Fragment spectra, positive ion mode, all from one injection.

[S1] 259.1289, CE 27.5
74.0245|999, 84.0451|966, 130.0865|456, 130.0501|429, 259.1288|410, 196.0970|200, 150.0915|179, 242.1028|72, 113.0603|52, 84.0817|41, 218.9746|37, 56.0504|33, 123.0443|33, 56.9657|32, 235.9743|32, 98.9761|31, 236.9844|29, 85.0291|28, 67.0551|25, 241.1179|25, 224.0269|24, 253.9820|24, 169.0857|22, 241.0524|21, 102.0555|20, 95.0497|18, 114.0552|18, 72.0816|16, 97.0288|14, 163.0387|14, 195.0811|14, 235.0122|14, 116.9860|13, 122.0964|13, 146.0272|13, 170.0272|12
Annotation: Ion C11H19N2O5+, likely [M+H]+ of C11H18N2O5; structure open. Class: Carboxylic acids and derivatives. Confidence 0.90.
Structure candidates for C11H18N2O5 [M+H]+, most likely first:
C=C(C)CC(NC(=O)CCC(N)C(=O)O)C(=O)O (in silico), p=12%
other, p=88%
Fragment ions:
m/z 74.0245 C2H4NO2+
m/z 84.0451 C4H6NO+
m/z 84.0817 C5H10N+
m/z 113.0603 C6H9O2+
m/z 130.0501 C5H8NO3+
m/z 130.0865 C6H12NO2+
m/z 150.0915 C9H12NO+
m/z 196.0970 C10H14NO3+
m/z 242.1028 C11H16NO5+
m/z 259.1288 C11H19N2O5+ precursor

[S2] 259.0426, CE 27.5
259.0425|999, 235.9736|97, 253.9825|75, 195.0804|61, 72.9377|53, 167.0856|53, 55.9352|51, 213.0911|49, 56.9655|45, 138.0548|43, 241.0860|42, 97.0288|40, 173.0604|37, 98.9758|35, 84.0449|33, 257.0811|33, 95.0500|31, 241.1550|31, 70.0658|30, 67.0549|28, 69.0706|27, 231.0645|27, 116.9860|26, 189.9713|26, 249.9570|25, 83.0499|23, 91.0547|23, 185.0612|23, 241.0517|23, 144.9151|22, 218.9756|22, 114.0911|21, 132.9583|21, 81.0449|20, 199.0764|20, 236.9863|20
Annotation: By mass alone: 97.0288 C5H5O2+, 91.0547 C7H7+, 84.0449 C4H6NO+, 81.0449 C4H5N2+. Often a marker: 91.0547 (benzyl or tropylium), 84.0449 (glutamate or glutamine fragment); isomers are possible. Formula: undetermined. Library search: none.

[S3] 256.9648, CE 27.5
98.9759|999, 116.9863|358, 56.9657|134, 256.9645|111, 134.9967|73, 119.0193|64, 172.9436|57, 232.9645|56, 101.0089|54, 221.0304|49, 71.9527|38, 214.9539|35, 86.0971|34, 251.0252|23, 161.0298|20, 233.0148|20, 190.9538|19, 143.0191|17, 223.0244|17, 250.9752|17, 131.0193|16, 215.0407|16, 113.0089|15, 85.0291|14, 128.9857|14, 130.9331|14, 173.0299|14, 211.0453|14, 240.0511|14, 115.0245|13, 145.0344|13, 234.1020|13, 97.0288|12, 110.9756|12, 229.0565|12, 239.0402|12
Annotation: Likely inorganic or metal-containing ion. Confidence 0.80.

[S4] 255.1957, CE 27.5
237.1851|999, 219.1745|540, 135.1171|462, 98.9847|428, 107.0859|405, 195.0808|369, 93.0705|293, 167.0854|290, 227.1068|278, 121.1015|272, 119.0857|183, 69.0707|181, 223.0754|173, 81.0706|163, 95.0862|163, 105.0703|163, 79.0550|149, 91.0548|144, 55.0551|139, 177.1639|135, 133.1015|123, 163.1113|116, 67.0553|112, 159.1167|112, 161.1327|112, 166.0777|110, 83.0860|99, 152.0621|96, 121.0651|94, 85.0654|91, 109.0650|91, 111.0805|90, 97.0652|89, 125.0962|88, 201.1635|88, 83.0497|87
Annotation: Ion C15H27O3+, likely [M+H]+ of C15H26O3; structure open. Confidence 0.84.
Fragment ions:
m/z 55.0551 C4H7+
m/z 67.0553 C5H7+
m/z 69.0707 C5H9+
m/z 79.0550 C6H7+
m/z 81.0706 C6H9+
m/z 83.0497 C5H7O+
m/z 83.0860 C6H11+
m/z 85.0654 C5H9O+
m/z 91.0548 C7H7+
m/z 93.0705 C7H9+
m/z 95.0862 C7H11+
m/z 97.0652 C6H9O+
m/z 105.0703 C8H9+
m/z 107.0859 C8H11+
m/z 109.0650 C7H9O+
m/z 111.0805 C7H11O+
m/z 119.0857 C9H11+
m/z 121.0651 C8H9O+
m/z 121.1015 C9H13+
m/z 125.0962 C8H13O+
m/z 133.1015 C10H13+
m/z 135.1171 C10H15+
m/z 159.1167 C12H15+
m/z 161.1327 C12H17+
m/z 177.1639 C13H21+
m/z 201.1635 C15H21+
m/z 219.1745 C15H23O+
m/z 237.1851 C15H25O2+

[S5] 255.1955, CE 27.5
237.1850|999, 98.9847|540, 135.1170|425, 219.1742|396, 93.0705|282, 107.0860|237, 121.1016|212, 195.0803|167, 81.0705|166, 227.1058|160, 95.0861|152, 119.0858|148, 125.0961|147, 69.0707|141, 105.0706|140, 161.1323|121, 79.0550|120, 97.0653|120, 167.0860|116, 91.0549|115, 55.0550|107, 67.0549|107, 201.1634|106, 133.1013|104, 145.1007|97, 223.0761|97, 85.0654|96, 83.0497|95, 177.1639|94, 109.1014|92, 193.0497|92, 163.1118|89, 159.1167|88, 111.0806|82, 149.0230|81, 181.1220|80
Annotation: Ion C15H27O3+, likely [M+H]+ of C15H26O3; structure open. Confidence 0.84.
Fragment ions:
m/z 55.0550 C4H7+
m/z 67.0549 C5H7+
m/z 69.0707 C5H9+
m/z 79.0550 C6H7+
m/z 81.0705 C6H9+
m/z 83.0497 C5H7O+
m/z 85.0654 C5H9O+
m/z 91.0549 C7H7+
m/z 93.0705 C7H9+
m/z 95.0861 C7H11+
m/z 97.0653 C6H9O+
m/z 105.0706 C8H9+
m/z 107.0860 C8H11+
m/z 109.1014 C8H13+
m/z 111.0806 C7H11O+
m/z 119.0858 C9H11+
m/z 121.1016 C9H13+
m/z 125.0961 C8H13O+
m/z 133.1013 C10H13+
m/z 135.1170 C10H15+
m/z 159.1167 C12H15+
m/z 161.1323 C12H17+
m/z 177.1639 C13H21+
m/z 181.1220 C11H17O2+
m/z 201.1634 C15H21+
m/z 219.1742 C15H23O+
m/z 237.1850 C15H25O2+

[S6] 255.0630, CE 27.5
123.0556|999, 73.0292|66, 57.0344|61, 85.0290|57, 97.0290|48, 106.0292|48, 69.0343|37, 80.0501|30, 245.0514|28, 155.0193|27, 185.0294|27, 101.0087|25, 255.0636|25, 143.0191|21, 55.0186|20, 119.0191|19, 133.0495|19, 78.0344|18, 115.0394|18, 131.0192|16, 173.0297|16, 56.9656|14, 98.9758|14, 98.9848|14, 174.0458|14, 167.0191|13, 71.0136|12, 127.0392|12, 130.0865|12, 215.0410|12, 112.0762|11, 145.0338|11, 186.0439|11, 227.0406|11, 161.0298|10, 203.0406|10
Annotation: By mass alone: 123.0556 C6H7N2O+, 85.0290 C4H5O2+. Formula: undetermined. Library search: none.

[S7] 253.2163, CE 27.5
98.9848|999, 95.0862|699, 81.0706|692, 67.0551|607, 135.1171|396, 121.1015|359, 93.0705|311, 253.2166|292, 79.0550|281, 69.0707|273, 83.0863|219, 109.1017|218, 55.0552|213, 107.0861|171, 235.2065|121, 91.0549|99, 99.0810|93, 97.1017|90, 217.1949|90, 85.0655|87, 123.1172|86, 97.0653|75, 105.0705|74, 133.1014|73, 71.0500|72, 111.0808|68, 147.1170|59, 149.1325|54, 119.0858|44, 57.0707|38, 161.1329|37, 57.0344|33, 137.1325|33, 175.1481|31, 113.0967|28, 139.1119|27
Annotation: Ion formula C16H29O2+; adduct and structure open. Confidence 1.00.
Fragment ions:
m/z 55.0552 C4H7+
m/z 67.0551 C5H7+
m/z 69.0707 C5H9+
m/z 71.0500 C4H7O+
m/z 79.0550 C6H7+
m/z 81.0706 C6H9+
m/z 83.0863 C6H11+
m/z 85.0655 C5H9O+
m/z 91.0549 C7H7+
m/z 93.0705 C7H9+
m/z 95.0862 C7H11+
m/z 97.0653 C6H9O+
m/z 97.1017 C7H13+
m/z 99.0810 C6H11O+
m/z 105.0705 C8H9+
m/z 107.0861 C8H11+
m/z 109.1017 C8H13+
m/z 111.0808 C7H11O+
m/z 119.0858 C9H11+
m/z 121.1015 C9H13+
m/z 123.1172 C9H15+
m/z 133.1014 C10H13+
m/z 135.1171 C10H15+
m/z 149.1325 C11H17+
m/z 217.1949 C16H25+
m/z 235.2065 C16H27O+
m/z 253.2166 C16H29O2+ precursor

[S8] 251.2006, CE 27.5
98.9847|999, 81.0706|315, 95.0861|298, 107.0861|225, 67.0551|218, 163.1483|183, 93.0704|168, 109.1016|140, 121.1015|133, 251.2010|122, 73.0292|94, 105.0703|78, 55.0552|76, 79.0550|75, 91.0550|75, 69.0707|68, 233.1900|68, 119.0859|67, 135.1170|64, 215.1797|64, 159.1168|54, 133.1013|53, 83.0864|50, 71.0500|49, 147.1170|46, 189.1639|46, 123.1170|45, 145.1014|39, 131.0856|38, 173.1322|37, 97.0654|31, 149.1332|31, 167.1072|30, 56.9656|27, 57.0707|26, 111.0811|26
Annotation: Ion formula C16H27O2+; adduct and structure open. Confidence 1.00.
Fragment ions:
m/z 55.0552 C4H7+
m/z 67.0551 C5H7+
m/z 69.0707 C5H9+
m/z 71.0500 C4H7O+
m/z 73.0292 C3H5O2+
m/z 79.0550 C6H7+
m/z 81.0706 C6H9+
m/z 83.0864 C6H11+
m/z 91.0550 C7H7+
m/z 93.0704 C7H9+
m/z 95.0861 C7H11+
m/z 105.0703 C8H9+
m/z 107.0861 C8H11+
m/z 109.1016 C8H13+
m/z 119.0859 C9H11+
m/z 121.1015 C9H13+
m/z 123.1170 C9H15+
m/z 133.1013 C10H13+
m/z 135.1170 C10H15+
m/z 147.1170 C11H15+
m/z 163.1483 C12H19+
m/z 189.1639 C14H21+
m/z 215.1797 C16H23+
m/z 233.1900 C16H25O+
m/z 251.2010 C16H27O2+ precursor

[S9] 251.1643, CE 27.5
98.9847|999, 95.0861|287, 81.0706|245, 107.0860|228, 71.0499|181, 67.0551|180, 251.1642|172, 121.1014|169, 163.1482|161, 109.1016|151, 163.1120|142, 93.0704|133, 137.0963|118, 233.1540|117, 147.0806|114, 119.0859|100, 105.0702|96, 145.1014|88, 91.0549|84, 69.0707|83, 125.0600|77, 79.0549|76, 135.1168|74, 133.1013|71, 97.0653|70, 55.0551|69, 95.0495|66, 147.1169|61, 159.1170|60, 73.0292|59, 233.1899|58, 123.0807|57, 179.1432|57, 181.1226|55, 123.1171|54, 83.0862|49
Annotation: Ion formula C15H23O3+; adduct and structure open. Confidence 1.00.
Fragment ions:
m/z 55.0551 C4H7+
m/z 67.0551 C5H7+
m/z 69.0707 C5H9+
m/z 71.0499 C4H7O+
m/z 73.0292 C3H5O2+
m/z 79.0549 C6H7+
m/z 81.0706 C6H9+
m/z 83.0862 C6H11+
m/z 91.0549 C7H7+
m/z 93.0704 C7H9+
m/z 95.0495 C6H7O+
m/z 95.0861 C7H11+
m/z 97.0653 C6H9O+
m/z 105.0702 C8H9+
m/z 107.0860 C8H11+
m/z 109.1016 C8H13+
m/z 119.0859 C9H11+
m/z 121.1014 C9H13+
m/z 123.0807 C8H11O+
m/z 123.1171 C9H15+
m/z 125.0600 C7H9O2+
m/z 133.1013 C10H13+
m/z 135.1168 C10H15+
m/z 137.0963 C9H13O+
m/z 145.1014 C11H13+
m/z 147.0806 C10H11O+
m/z 147.1169 C11H15+
m/z 159.1170 C12H15+
m/z 163.1120 C11H15O+
m/z 163.1482 C12H19+
m/z 179.1432 C12H19O+
m/z 181.1226 C11H17O2+
m/z 233.1540 C15H21O2+
m/z 251.1642 C15H23O3+ precursor

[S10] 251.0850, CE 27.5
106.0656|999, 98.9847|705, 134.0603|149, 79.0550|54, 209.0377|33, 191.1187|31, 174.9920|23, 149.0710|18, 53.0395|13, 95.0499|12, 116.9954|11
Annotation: Tentative composition C12H15N2O2S+. Confidence 0.68.
Structure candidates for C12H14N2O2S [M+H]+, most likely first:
5-phenyl-3-propan-2-yl-1,3,5-thiadiazinane-2,4-dione, CC(C)N1C(=O)SCN(c2ccccc2)C1=O, p=46%
other, p=54%
Fragment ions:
m/z 79.0550 C6H7+
m/z 106.0656 C7H8N+
m/z 134.0603 C8H8NO+

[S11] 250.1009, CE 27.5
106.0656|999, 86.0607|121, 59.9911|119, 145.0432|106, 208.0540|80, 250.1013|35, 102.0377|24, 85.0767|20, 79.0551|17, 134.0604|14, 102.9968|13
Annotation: Likely 2-imino-5-phenyl-3-propan-2-yl-1,3,5-thiadiazinan-4-one, CC(C)N1C(=N)SCN(c2ccccc2)C1=O (C12H15N3OS, [M+H]+). Class: Azolidines. Confidence 0.72.
Structure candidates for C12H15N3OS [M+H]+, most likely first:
2-imino-5-phenyl-3-propan-2-yl-1,3,5-thiadiazinan-4-one, CC(C)N1C(=N)SCN(c2ccccc2)C1=O, p=72%
other, p=28%
Fragment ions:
m/z 59.9911 CH2NS+
m/z 86.0607 C4H8NO+
m/z 106.0656 C7H8N+
m/z 145.0432 C5H9N2OS+
m/z 208.0540 C9H10N3OS+
m/z 250.1013 C12H16N3OS+ precursor

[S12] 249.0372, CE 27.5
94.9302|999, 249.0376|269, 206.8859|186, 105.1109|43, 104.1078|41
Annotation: Likely inorganic or metal-containing ion. Confidence 0.80.

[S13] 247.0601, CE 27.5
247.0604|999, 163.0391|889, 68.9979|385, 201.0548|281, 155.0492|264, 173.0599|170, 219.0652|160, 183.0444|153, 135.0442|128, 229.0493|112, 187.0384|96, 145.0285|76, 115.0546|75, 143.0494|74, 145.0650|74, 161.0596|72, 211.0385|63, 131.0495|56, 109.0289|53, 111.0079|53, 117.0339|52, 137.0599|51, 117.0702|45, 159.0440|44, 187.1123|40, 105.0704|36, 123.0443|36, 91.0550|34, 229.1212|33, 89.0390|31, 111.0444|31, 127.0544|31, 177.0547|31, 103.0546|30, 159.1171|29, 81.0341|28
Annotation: [M+H]+ of C13H10O5; probably hispidin, O=c1cc(O)cc(C=Cc2ccc(O)c(O)c2)o1 or a near isomer. Confidence 0.86.
Structure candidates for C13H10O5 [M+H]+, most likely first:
hispidin, O=c1cc(O)cc(C=Cc2ccc(O)c(O)c2)o1, p=23%
2-[(E)-2-(3,5-dihydroxyphenyl)ethenyl]-5-hydroxypyran-4-one, O=c1cc(C=Cc2cc(O)cc(O)c2)occ1O, p=3%
other, p=74%
Fragment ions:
m/z 68.9979 C3HO2+
m/z 109.0289 C6H5O2+
m/z 111.0079 C5H3O3+
m/z 115.0546 C9H7+
m/z 117.0339 C8H5O+
m/z 117.0702 C9H9+
m/z 123.0443 C7H7O2+
m/z 131.0495 C9H7O+
m/z 135.0442 C8H7O2+
m/z 143.0494 C10H7O+
m/z 145.0285 C9H5O2+
m/z 145.0650 C10H9O+
m/z 155.0492 C11H7O+
m/z 159.0440 C10H7O2+
m/z 161.0596 C10H9O2+
m/z 163.0391 C9H7O3+
m/z 173.0599 C11H9O2+
m/z 183.0444 C12H7O2+
m/z 201.0548 C12H9O3+
m/z 211.0385 C13H7O3+
m/z 219.0652 C12H11O4+
m/z 229.0493 C13H9O4+
m/z 247.0604 C13H11O5+ precursor

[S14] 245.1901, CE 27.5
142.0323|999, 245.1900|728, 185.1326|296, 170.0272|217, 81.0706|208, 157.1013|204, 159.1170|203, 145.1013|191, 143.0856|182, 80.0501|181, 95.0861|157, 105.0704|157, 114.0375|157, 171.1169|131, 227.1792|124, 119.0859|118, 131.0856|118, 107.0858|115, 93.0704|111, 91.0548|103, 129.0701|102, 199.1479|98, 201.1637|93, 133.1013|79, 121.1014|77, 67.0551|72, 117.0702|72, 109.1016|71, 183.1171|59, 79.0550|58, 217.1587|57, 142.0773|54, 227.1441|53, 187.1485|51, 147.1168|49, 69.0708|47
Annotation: Ion formula C17H25O+; adduct and structure open. Confidence 0.91.
Fragment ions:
m/z 67.0551 C5H7+
m/z 69.0708 C5H9+
m/z 79.0550 C6H7+
m/z 81.0706 C6H9+
m/z 91.0548 C7H7+
m/z 93.0704 C7H9+
m/z 95.0861 C7H11+
m/z 105.0704 C8H9+
m/z 107.0858 C8H11+
m/z 109.1016 C8H13+
m/z 117.0702 C9H9+
m/z 119.0859 C9H11+
m/z 121.1014 C9H13+
m/z 129.0701 C10H9+
m/z 131.0856 C10H11+
m/z 133.1013 C10H13+
m/z 143.0856 C11H11+
m/z 145.1013 C11H13+
m/z 147.1168 C11H15+
m/z 157.1013 C12H13+
m/z 159.1170 C12H15+
m/z 171.1169 C13H15+
m/z 183.1171 C14H15+
m/z 185.1326 C14H17+
m/z 187.1485 C14H19+
m/z 199.1479 C15H19+
m/z 201.1637 C15H21+
m/z 217.1587 C15H21O+
m/z 227.1792 C17H23+
m/z 245.1900 C17H25O+ precursor

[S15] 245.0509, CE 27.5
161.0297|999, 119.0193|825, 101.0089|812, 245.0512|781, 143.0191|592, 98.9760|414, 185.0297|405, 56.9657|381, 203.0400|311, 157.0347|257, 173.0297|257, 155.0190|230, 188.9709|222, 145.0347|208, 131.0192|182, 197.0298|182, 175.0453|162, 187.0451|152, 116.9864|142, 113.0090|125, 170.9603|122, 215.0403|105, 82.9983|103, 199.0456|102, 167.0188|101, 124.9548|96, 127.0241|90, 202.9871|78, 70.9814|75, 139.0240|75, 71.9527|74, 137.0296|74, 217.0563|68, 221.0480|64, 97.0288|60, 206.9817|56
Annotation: Neutral losses: CH2O to 215.0403, C2H2O to 203.0400, C2H4O2 to 185.0297, C5H8O4 to 113.0090. Formula: undetermined. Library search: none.

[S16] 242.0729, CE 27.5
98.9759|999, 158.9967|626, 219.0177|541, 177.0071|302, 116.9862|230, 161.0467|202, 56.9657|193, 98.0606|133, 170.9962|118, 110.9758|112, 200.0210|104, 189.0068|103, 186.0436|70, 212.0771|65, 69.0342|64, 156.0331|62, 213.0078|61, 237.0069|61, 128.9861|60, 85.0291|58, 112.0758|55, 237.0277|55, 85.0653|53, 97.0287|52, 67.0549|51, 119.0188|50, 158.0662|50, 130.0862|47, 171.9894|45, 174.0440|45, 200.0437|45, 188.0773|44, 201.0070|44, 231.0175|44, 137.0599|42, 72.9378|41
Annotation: Formula: undetermined. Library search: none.

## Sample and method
Study organism: Adiantum capillus-veneris
Mass spectrometer: Q Exactive
Project: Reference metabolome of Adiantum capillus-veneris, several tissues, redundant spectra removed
